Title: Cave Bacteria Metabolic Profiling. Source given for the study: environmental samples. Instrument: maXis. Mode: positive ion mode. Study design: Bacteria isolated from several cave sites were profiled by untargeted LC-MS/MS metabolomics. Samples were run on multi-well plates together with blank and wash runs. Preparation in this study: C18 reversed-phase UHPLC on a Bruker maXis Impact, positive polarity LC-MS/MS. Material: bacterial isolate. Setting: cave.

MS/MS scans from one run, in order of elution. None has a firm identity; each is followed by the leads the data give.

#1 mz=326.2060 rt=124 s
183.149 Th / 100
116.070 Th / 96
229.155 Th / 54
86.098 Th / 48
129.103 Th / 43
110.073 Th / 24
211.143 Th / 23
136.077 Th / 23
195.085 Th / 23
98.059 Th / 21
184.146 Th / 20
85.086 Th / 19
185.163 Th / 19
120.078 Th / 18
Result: Ion C16H28N3O4+, likely [M+H]+ of C16H27N3O4; structure open. A better scan would help confirm this. (p = 0.70).
Peaks:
- 229.155 = C11H21N2O3+
- 211.143 = C11H19N2O2+
- 185.163 = C10H21N2O+
- 183.149 = C10H19N2O+
- 136.077 = C8H10NO+
- 129.103 = C6H13N2O+
- 120.078 = C3H10N3O2+
- 116.070 = C5H10NO2+
- 98.059 = C5H8NO+
- 86.098 = C5H12N+

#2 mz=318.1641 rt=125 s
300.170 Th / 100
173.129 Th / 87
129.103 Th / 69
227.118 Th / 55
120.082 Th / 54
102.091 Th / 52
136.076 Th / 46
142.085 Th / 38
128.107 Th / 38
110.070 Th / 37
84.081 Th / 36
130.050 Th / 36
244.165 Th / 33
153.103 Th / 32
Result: Ion C13H24N3O6+, likely [M+H]+ of C13H23N3O6; structure open. A better scan would help confirm this. (p = 0.70).
Peaks:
- 244.165 = C11H22N3O3+
- 173.129 = C8H17N2O2+
- 153.103 = C8H13N2O+
- 142.085 = C7H12NO2+
- 136.076 = C8H10NO+
- 130.050 = C5H8NO3+
- 129.103 = C6H13N2O+
- 128.107 = C7H14NO+
- 120.082 = C8H10N+
- 110.070 = C5H8N3+
- 102.091 = C5H12NO+
- 84.081 = C5H10N+

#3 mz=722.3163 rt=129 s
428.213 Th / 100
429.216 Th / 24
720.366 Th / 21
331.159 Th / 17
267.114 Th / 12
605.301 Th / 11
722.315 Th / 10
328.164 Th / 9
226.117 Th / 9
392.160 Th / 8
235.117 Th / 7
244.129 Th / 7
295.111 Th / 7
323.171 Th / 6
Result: Ion C32H48N7O10S+, likely [M+H]+ of C32H47N7O10S; structure open. A better scan would help confirm this. (p = 0.75).
Structure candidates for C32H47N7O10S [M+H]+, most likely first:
- CS(=O)CCC(N)C(=O)NC(Cc1ccccc1)C(=O)N1CCCC1C(=O)N1CCCC1C(=O)NC(CCC(N)=O)C(=O)NC(CO)C(=O)O (in silico) (14%)
- other (86%)

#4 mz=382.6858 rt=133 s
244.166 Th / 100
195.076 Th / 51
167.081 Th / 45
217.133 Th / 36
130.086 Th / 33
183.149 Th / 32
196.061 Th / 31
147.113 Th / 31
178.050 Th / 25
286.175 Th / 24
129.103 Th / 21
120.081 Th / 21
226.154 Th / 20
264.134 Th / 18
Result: No confident match or formula.

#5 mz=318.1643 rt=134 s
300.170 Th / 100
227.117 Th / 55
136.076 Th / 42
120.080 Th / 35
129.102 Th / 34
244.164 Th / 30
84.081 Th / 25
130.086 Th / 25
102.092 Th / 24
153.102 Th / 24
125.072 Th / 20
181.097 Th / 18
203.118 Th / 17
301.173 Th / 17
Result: Best ion formula, uncertain: C13H24N3O6+. A better scan would help confirm this. (p = 0.68).
Peaks:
- 244.164 = C11H22N3O3+
- 203.118 = C12H15N2O+
- 181.097 = C9H13N2O2+
- 153.102 = C8H13N2O+
- 136.076 = C8H10NO+
- 130.086 = C6H12NO2+
- 129.102 = C6H13N2O+
- 125.072 = C6H9N2O+
- 120.080 = C8H10N+
- 102.092 = C5H12NO+
- 84.081 = C5H10N+

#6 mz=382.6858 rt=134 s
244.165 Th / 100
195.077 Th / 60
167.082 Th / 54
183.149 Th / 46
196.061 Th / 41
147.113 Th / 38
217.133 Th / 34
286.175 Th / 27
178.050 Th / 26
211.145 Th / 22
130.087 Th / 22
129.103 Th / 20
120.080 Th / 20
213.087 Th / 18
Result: Unknown.

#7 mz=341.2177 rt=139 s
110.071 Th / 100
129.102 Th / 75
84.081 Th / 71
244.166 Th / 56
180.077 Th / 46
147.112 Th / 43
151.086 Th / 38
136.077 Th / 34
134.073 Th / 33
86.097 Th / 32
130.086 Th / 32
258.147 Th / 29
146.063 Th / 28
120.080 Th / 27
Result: Ion C16H29N4O4+, likely [M+H]+ of C16H28N4O4; structure open. A better scan would help confirm this. (p = 0.70).
Peaks:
- 244.166 = C11H22N3O3+
- 180.077 = C8H10N3O2+
- 151.086 = C8H11N2O+
- 147.112 = C6H15N2O2+
- 136.077 = C8H10NO+
- 130.086 = C6H12NO2+
- 129.102 = C6H13N2O+
- 120.080 = C8H10N+
- 110.071 = C5H8N3+
- 86.097 = C5H12N+
- 84.081 = C5H10N+

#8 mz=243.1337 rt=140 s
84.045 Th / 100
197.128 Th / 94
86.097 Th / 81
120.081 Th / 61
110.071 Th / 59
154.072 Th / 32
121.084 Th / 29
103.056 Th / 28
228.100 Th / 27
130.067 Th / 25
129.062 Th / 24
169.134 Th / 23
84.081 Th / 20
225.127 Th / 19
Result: Best ion formula, uncertain: C11H19N2O4+. Likely class: Carboxylic acids and derivatives. (p = 0.89).
Peaks:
- 197.128 = C10H17N2O2+
- 169.134 = C9H17N2O+
- 130.067 = C9H8N+
- 120.081 = C8H10N+
- 103.056 = C8H7+
- 86.097 = C5H12N+
- 84.081 = C5H10N+
- 84.045 = C4H6NO+

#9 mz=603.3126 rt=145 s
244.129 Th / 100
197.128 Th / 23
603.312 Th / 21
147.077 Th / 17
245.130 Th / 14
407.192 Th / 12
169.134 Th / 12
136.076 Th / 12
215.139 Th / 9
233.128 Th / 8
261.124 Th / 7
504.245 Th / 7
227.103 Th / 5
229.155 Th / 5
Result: [M+H]+ of C29H42N6O8; probably CC(C)C(N)C(=O)N1CCCC1C(=O)NC(Cc1ccc(O)cc1)C(=O)N1CCCC1C(=O)NC(CCC(N)=O)C(=O)O or a near isomer. Likely class: Polypeptides. (p = 0.78).
Structure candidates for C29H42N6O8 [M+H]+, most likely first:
- CC(C)C(N)C(=O)N1CCCC1C(=O)NC(Cc1ccc(O)cc1)C(=O)N1CCCC1C(=O)NC(CCC(N)=O)C(=O)O (78%)
- other (22%)
Peaks:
- 603.312 = precursor
- 504.245 = C24H34N5O7+
- 261.124 = C14H17N2O3+
- 244.129 = C10H18N3O4+
- 233.128 = C13H17N2O2+
- 229.155 = C11H21N2O3+
- 215.139 = C10H19N2O3+
- 197.128 = C10H17N2O2+
- 169.134 = C9H17N2O+
- 147.077 = C5H11N2O3+
- 136.076 = C8H10NO+

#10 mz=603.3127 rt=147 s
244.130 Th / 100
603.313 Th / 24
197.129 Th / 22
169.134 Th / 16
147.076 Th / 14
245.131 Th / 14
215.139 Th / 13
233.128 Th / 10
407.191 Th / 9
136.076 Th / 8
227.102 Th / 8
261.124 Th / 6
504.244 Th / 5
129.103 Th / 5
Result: [M+H]+ of C29H42N6O8; probably CC(C)C(N)C(=O)N1CCCC1C(=O)NC(Cc1ccc(O)cc1)C(=O)N1CCCC1C(=O)NC(CCC(N)=O)C(=O)O or a near isomer. Likely class: Polypeptides. (p = 0.76).
Structure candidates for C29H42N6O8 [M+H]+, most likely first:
- CC(C)C(N)C(=O)N1CCCC1C(=O)NC(Cc1ccc(O)cc1)C(=O)N1CCCC1C(=O)NC(CCC(N)=O)C(=O)O (76%)
- other (24%)
Peaks:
- 603.313 = precursor
- 504.244 = C24H34N5O7+
- 261.124 = C14H17N2O3+
- 244.130 = C10H18N3O4+
- 233.128 = C13H17N2O2+
- 215.139 = C10H19N2O3+
- 197.129 = C10H17N2O2+
- 169.134 = C9H17N2O+
- 147.076 = C5H11N2O3+
- 136.076 = C8H10NO+
- 129.103 = C6H13N2O+

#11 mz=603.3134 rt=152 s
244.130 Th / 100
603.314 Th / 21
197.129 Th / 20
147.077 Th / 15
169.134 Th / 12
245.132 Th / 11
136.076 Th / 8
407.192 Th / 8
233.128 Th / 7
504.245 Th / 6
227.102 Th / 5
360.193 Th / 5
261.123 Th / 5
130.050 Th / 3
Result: [M+H]+ of C29H42N6O8; probably CC(C)C(N)C(=O)N1CCCC1C(=O)NC(Cc1ccc(O)cc1)C(=O)N1CCCC1C(=O)NC(CCC(N)=O)C(=O)O or a near isomer. Likely class: Polypeptides. (p = 0.78).
Structure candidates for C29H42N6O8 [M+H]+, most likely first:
- CC(C)C(N)C(=O)N1CCCC1C(=O)NC(Cc1ccc(O)cc1)C(=O)N1CCCC1C(=O)NC(CCC(N)=O)C(=O)O (78%)
- other (22%)
Peaks:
- 603.314 = precursor
- 504.245 = C24H34N5O7+
- 261.123 = C14H17N2O3+
- 244.130 = C10H18N3O4+
- 233.128 = C13H17N2O2+
- 197.129 = C10H17N2O2+
- 169.134 = C9H17N2O+
- 147.077 = C5H11N2O3+
- 136.076 = C8H10NO+

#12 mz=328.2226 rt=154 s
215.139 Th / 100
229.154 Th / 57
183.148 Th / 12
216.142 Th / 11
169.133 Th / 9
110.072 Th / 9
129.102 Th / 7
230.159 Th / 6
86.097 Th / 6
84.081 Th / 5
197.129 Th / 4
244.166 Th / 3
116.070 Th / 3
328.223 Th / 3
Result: [M+H]+ of C16H29N3O4; a weak lead is CCC(C)C(NC(=O)C1CCCN1C(=O)C(N)C(C)C)C(=O)O or something close to it. (p = 0.52).
Structure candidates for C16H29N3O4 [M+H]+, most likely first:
- Ile-Pro-Val, CCC(C)C(N)C(=O)N1CCCC1C(=O)NC(C(=O)O)C(C)C (28%)
- Leu-Pro-Val, CC(C)CC(N)C(=O)N1CCCC1C(=O)NC(C(=O)O)C(C)C (14%)
- Diprotin B, CC(C)CC(NC(=O)C1CCCN1C(=O)C(N)C(C)C)C(=O)O (8%)
- CCC(C)C(NC(=O)C1CCCN1C(=O)C(N)C(C)C)C(=O)O (6%)
- other (44%)
Peaks:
- 328.223 = precursor
- 229.154 = C11H21N2O3+
- 215.139 = C10H19N2O3+
- 197.129 = C10H17N2O2+
- 183.148 = C10H19N2O+
- 169.133 = C9H17N2O+
- 129.102 = C6H13N2O+
- 110.072 = C5H8N3+
- 86.097 = C5H12N+
- 84.081 = C5H10N+

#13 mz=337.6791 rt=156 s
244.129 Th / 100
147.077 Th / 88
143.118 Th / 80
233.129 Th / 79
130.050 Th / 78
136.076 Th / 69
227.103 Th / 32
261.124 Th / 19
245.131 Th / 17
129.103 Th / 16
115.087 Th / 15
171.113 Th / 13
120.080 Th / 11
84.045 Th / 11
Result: Small ions: 115.087 C5H11N2O+, 84.045 C4H6NO+.

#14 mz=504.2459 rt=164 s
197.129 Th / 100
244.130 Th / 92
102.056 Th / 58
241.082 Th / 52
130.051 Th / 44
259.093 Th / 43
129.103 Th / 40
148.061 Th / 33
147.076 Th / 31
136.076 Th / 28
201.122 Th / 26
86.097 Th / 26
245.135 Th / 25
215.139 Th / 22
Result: Small ions: 102.056 C4H8NO2+, 86.097 C5H12N+. Commonly read as 86.097 (leucine or isoleucine immonium), though other structures fit.

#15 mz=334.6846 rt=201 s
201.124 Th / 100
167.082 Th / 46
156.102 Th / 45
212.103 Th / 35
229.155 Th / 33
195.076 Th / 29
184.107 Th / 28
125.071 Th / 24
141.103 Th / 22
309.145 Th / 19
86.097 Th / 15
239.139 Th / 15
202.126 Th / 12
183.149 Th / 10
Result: Small ions: 86.097 C5H12N+. Commonly read as 86.097 (leucine or isoleucine immonium), though other structures fit.

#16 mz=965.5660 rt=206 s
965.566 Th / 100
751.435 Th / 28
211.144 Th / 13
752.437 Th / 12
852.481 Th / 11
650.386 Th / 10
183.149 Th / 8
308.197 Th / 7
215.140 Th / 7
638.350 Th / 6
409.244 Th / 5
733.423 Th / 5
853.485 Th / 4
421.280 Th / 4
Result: Ion C45H77N10O13+, likely [M+H]+ of C45H76N10O13; structure open. Likely class: Polypeptides. (p = 0.85).
Structure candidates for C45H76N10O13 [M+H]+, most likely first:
- CCC(C)C(N)C(=O)N1CCCC1C(=O)N1CCCC1C(=O)NC(CC(C)C)C(=O)NC(C(=O)NC(CCC(N)=O)C(=O)NC(C(=O)N1CCCC1C(=O)NC(C(=O)O)C(C)C)C(C)O)C(C)O (51%)
- other (49%)
Peaks:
- 965.566 = precursor
- 215.140 = C10H19N2O3+
- 183.149 = C10H19N2O+

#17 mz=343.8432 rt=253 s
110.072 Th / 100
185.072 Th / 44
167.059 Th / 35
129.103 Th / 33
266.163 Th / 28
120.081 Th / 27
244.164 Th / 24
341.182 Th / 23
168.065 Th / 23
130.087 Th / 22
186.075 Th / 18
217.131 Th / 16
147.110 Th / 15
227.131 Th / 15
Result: Not annotated.

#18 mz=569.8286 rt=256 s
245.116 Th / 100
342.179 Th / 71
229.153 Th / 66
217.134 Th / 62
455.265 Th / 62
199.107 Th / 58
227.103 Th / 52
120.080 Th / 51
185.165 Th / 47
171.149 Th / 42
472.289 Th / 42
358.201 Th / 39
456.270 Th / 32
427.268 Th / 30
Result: Not annotated.

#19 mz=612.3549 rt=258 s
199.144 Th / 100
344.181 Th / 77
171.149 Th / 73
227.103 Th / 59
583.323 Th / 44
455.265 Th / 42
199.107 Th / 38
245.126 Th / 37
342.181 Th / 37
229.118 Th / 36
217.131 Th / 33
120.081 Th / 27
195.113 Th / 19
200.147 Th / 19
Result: Not annotated.

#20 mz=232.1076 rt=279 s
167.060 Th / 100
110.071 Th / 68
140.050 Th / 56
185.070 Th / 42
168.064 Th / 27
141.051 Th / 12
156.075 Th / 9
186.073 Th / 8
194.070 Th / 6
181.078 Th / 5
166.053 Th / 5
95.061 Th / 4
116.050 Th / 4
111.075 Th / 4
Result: Formula candidates: C12H14N3O2+ 0.74. If right, neutral C12H13N3O2, [M+H]+. Under C12H14N3O2+: peaks explained: 185.070 C11H9N2O+, 167.060 C11H7N2+, 156.075 C6H10N3O2+, 140.050 C10H6N+, 116.050 C8H6N+, 110.071 C5H8N3+, 95.061 C5H7N2+.

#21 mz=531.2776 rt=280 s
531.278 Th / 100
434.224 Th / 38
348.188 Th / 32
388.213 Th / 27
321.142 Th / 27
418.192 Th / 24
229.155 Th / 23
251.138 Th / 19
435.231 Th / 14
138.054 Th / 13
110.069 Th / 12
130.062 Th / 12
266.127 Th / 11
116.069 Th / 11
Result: Ion C25H40N4NaO7+, likely [M+Na]+ of C25H40N4O7; structure open. A better scan would help confirm this. (p = 0.90).
Peaks:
- 531.278 = precursor
- 434.224 = C20H33N3NaO6+
- 418.192 = C19H29N3NaO6+
- 110.069 = C3H9N3Na+

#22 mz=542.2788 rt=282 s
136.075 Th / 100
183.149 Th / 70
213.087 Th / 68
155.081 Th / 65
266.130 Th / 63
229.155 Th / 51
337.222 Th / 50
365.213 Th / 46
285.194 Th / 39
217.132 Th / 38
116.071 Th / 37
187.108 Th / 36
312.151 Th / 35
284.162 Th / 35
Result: Small ions: 116.071 C5H10NO2+.

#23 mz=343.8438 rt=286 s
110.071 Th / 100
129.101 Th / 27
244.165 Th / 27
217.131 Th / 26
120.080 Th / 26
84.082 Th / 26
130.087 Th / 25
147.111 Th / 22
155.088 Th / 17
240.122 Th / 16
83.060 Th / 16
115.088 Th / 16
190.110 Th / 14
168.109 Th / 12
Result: Small ions: 115.088 C5H11N2O+, 84.082 C5H10N+. Commonly read as 84.082 (lysine or pipecolate immonium), though other structures fit.

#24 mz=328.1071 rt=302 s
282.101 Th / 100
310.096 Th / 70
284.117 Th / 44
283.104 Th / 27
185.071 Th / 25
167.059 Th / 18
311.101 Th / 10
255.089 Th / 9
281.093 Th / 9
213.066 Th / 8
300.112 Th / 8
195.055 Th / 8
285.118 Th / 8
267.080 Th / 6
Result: Ion C20H14N3O2+, likely [M+H]+ of C20H13N3O2; structure open. (p = 0.83).
Structure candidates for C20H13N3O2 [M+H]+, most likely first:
- 1-(1H-indol-3-yl)-9H-pyrido[3,4-b]indole-3-carboxylic acid, O=C(O)c1cc2c([nH]c3ccccc32)c(-c2c[nH]c3ccccc23)n1 (45%)
- Bisindolylmaleimide, O=C1N=C(O)C(c2c[nH]c3ccccc23)=C1c1c[nH]c2ccccc12 (3%)
- other (52%)
Peaks:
- 310.096 = C20H12N3O+
- 300.112 = C19H14N3O+
- 284.117 = C19H14N3+
- 282.101 = C19H12N3+
- 255.089 = C18H11N2+
- 213.066 = C12H9N2O2+
- 195.055 = C12H7N2O+
- 185.071 = C11H9N2O+
- 167.059 = C11H7N2+

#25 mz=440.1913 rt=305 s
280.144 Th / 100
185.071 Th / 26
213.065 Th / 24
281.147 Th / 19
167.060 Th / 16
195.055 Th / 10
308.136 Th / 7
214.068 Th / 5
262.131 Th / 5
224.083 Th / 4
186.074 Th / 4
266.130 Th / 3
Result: Ion C22H26N5O5+, likely [M+H]+ of C22H25N5O5; structure open. (p = 0.79).
Structure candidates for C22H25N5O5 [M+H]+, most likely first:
- CC(C)CC(NC(=O)c1cc2c(cn1)[nH]c1ccccc12)C(=O)NC(CC(N)=O)C(=O)O (in silico) (18%)
- other (82%)
Peaks:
- 224.083 = C13H10N3O+
- 195.055 = C12H7N2O+
- 185.071 = C11H9N2O+
- 167.060 = C11H7N2+

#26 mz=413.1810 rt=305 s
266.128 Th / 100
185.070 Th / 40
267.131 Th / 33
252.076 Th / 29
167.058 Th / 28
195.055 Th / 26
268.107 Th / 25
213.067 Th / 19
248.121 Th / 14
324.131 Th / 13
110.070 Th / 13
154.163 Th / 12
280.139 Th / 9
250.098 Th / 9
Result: [M+H]+ of C21H24N4O5; probably CC(C)C(NC(=O)c1cc2c(cn1)[nH]c1ccccc12)C(=O)NC(C(=O)O)C(C)O or a near isomer. Likely class: Carboxylic acids and derivatives. (p = 0.72).
Structure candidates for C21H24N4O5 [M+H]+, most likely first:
- CC(C)C(NC(=O)c1cc2c(cn1)[nH]c1ccccc12)C(=O)NC(C(=O)O)C(C)O (72%)
- other (28%)
Peaks:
- 324.131 = C18H18N3O3+
- 268.107 = C15H14N3O2+
- 266.128 = C16H16N3O+
- 252.076 = C14H10N3O2+
- 250.098 = C15H12N3O+
- 213.067 = C12H9N2O2+
- 195.055 = C12H7N2O+
- 185.070 = C11H9N2O+
- 110.070 = C5H8N3+

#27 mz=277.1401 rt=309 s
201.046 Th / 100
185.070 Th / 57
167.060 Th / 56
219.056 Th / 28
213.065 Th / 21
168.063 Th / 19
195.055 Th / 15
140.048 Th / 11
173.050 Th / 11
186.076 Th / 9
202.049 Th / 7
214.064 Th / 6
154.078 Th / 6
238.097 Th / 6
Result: Best ion formula, uncertain: C14H22NaO4+. This ion alone may not settle the call. Much of the strong signal is not assigned to this ion.

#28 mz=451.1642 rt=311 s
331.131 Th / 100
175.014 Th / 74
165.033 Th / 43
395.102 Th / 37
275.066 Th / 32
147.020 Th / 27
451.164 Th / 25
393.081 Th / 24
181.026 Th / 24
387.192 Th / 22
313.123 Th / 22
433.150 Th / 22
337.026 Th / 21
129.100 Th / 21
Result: Losses from the precursor: C4H8 to 395.102.

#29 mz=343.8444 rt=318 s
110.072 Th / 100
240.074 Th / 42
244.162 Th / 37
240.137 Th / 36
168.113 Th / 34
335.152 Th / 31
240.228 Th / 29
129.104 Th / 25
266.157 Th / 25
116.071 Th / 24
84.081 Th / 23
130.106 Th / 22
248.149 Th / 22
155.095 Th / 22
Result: Small ions: 116.071 C5H10NO2+, 84.081 C5H10N+. Commonly read as 84.081 (lysine or pipecolate immonium), though other structures fit.
